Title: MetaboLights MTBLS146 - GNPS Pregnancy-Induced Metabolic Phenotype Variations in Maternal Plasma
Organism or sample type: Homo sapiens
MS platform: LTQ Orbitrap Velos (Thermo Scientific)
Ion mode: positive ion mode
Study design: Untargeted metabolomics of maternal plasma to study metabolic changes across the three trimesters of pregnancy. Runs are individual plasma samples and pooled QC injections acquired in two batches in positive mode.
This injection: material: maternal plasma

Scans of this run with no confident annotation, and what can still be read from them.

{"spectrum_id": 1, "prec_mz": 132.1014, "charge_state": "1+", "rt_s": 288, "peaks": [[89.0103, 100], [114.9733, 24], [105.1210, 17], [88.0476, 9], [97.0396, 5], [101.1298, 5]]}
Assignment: Best ion formula, uncertain: C6H14NO2+. Some main peaks are unassigned, so the spectrum may be mixed.

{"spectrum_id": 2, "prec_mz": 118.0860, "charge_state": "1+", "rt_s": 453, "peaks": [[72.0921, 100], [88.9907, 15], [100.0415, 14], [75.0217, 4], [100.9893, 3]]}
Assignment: Best ion formula, uncertain: C5H12NO2+. This scan alone may not settle the call.

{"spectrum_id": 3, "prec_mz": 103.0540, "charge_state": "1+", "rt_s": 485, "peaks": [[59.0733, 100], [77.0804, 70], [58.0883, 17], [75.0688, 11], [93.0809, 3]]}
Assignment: Best ion formula, uncertain: C8H7+. Another ion of the same compound would help confirm this. Some main peaks are unassigned, so the spectrum may be mixed.
